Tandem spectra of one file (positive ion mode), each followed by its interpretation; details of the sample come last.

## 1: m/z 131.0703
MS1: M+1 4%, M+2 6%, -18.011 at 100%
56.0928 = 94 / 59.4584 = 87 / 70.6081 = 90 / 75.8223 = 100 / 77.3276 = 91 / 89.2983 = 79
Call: Best ion formula, uncertain: C6H11O3+. A better scan would help confirm this. Some main peaks are unassigned, so the spectrum may be mixed. Elutes at 116 s. Collision energy 30.

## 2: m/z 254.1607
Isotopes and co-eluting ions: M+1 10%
70.0658 = 4 = C4H8N+ / 87.0442 = 5 = C4H7O2+ / 120.0801 = 4 = C8H10N+ / 121.0469 = 3 / 121.0835 = 3 / 125.0711 = 6 = C6H9N2O+ / 140.0344 = 5 / 167.1180 = 9 = C9H15N2O+
194.1289 = 11 = C10H16N3O+ / 195.1131 = 91 = C10H15N2O2+ / 196.1157 = 5 / 198.1270 = 3 / 237.1355 = 5 = C11H17N4O2+ / 254.1613 = 100 = precursor
Call: [M+H]+ of C11H19N5O2; a weak lead is Verpacamide A, NC(N)=NCCCC1NC(=O)C2CCCN2C1=O or something close to it. Class: Carboxylic acids and derivatives. Estimated probability 0.59. Elutes at 119 s. Collision energy 30.
Chance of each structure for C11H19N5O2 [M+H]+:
  Verpacamide A, NC(N)=NCCCC1NC(=O)C2CCCN2C1=O 59%
  none of these 41%

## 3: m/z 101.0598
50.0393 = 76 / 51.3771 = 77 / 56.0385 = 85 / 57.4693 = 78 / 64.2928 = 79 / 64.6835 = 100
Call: Best ion formula, uncertain: C5H9O2+. A better scan would help confirm this. Some main peaks are unassigned, so the spectrum may be mixed. The spectrum may be mixed. Elutes at 119 s. Collision energy 30.

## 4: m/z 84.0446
55.0549 = 4 / 56.0501 = 64 = C3H6N+ / 57.0342 = 3 = C3H5O+ / 67.0547 = 6 / 81.9027 = 3 / 84.0446 = 100 = precursor
Call: Likely formula C4H5NO ([M+H]+, ion C4H6NO+). Estimated probability 0.80. The spectrum may be mixed. Elutes at 120 s. Collision energy 30.

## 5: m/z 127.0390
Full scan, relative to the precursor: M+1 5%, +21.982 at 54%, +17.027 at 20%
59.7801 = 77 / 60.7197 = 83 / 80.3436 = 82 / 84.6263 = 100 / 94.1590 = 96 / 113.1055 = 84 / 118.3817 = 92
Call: Best ion formula, uncertain: C6H7O3+. A better scan would help confirm this. Some main peaks are unassigned, so the spectrum may be mixed. Elutes at 123 s. Collision energy 30.

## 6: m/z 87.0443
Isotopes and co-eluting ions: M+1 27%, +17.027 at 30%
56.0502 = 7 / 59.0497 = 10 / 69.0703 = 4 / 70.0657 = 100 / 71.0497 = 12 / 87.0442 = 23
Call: Fragments with one fitting formula: 71.0497 C4H7O+, 59.0497 C3H7O+. Elutes at 123 s. Collision energy 30.

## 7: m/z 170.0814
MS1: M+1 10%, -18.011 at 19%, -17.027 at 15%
55.0550 = 7 = C4H7+ / 57.0571 = 4 / 67.0548 = 5 = C5H7+ / 69.0705 = 16 = C5H9+ / 72.0449 = 54 = C3H6NO+ / 83.0859 = 18 = C6H11+ / 84.0446 = 50 = C4H6NO+ / 86.0608 = 5 = C4H8NO+
86.0968 = 6 = C5H12N+ / 87.0443 = 49 = C4H7O2+ / 89.0711 = 72 / 96.0810 = 4 = C6H10N+ / 110.0722 = 6 / 114.8744 = 4 / 123.9945 = 4 / 124.0758 = 100 = C7H10NO+
128.9515 = 4 / 152.0709 = 11 = C8H10NO2+ / 170.0814 = 7 = precursor
Call: Best ion formula, uncertain: C8H12NO3+. This spectrum alone may not be enough to confirm it. Estimated probability 0.69. Elutes at 124 s. Collision energy 30.

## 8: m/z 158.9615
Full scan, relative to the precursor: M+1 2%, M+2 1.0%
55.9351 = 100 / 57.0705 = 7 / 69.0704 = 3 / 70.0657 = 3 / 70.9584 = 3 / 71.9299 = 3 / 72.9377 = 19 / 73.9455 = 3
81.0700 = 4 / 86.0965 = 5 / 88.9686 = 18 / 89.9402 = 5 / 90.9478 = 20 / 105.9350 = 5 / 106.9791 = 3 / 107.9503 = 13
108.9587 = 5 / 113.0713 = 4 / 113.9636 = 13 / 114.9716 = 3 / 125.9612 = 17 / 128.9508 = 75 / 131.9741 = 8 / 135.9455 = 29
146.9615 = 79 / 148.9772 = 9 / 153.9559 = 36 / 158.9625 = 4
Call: Reads as inorganic or metal-containing ion. Estimated probability 0.80. Elutes at 125 s. Collision energy 30.

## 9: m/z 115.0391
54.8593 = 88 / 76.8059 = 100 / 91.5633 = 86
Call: Best ion formula, uncertain: C5H7O3+. May be an in-source fragment. Some main peaks are unassigned, so the spectrum may be mixed. The spectrum may be mixed. Elutes at 125 s. Collision energy 30.

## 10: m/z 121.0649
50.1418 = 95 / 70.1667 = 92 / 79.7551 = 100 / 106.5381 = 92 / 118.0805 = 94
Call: Best ion formula, uncertain: C8H9O+. May be an in-source fragment. Some main peaks are unassigned, so the spectrum may be mixed. The spectrum may be mixed. Elutes at 125 s. Collision energy 30.

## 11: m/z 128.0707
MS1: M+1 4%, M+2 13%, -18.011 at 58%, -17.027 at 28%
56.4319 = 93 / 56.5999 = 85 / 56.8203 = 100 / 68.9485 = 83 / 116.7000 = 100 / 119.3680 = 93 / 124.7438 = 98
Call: Best ion formula, uncertain: C6H10NO2+. A better scan would help confirm this. Some main peaks are unassigned, so the spectrum may be mixed. Elutes at 125 s. Collision energy 30.

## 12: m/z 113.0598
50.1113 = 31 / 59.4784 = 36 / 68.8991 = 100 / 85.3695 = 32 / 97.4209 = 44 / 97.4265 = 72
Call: Best ion formula, uncertain: C6H9O2+. A better scan would help confirm this. Some main peaks are unassigned, so the spectrum may be mixed. The spectrum may be mixed. Elutes at 126 s. Collision energy 30.

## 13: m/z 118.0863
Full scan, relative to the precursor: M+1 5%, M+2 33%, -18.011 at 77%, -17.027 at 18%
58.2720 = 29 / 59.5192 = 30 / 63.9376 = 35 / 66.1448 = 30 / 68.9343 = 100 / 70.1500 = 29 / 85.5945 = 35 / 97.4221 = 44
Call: Best ion formula, uncertain: C5H12NO2+. A better scan would help confirm this. Some main peaks are unassigned, so the spectrum may be mixed. Elutes at 126 s. Collision energy 30.

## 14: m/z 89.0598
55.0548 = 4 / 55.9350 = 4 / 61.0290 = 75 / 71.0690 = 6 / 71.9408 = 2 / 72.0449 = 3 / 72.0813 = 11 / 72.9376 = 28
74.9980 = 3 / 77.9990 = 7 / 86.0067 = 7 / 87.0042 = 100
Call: Ion formula C4H9O2+; adduct and structure open. A better scan would help confirm this. The spectrum may be mixed. Elutes at 127 s. Collision energy 30.

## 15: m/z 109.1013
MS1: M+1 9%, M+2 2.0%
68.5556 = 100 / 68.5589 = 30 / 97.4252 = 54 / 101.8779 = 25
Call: Ion formula C8H13+; adduct and structure open. May be an in-source fragment. Some main peaks are unassigned, so the spectrum may be mixed. Elutes at 129 s. Collision energy 30.

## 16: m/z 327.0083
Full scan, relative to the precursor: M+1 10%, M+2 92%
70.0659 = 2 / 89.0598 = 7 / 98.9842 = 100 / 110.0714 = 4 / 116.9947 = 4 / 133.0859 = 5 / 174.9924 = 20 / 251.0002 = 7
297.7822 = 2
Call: Best ion formula, uncertain: C9H19Cl3O4P+. Estimated probability 0.80. Elutes at 129 s. Collision energy 30.
Chance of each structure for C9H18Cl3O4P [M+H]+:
  Tris(2-chloropropyl) phosphate, CC(Cl)COP(=O)(OCC(C)Cl)OCC(C)Cl 19%
  Tris(1-chloro-2-propyl)phosphate, CC(CCl)OP(=O)(OC(C)CCl)OC(C)CCl 17%
  bis(1-chloropropan-2-yl) 2-chloropropyl phosphate, CC(Cl)COP(=O)(OC(C)CCl)OC(C)CCl 6%
  1-chloropropan-2-yl bis(2-chloropropyl) phosphate, CC(Cl)COP(=O)(OCC(C)Cl)OC(C)CCl 4%
  Tris(3-chloropropyl) phosphate, O=P(OCCCCl)(OCCCCl)OCCCCl 4%
  none of these 50%

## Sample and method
Mass spectrometer: Thermo Scientific Q Exactive Plus
Accession: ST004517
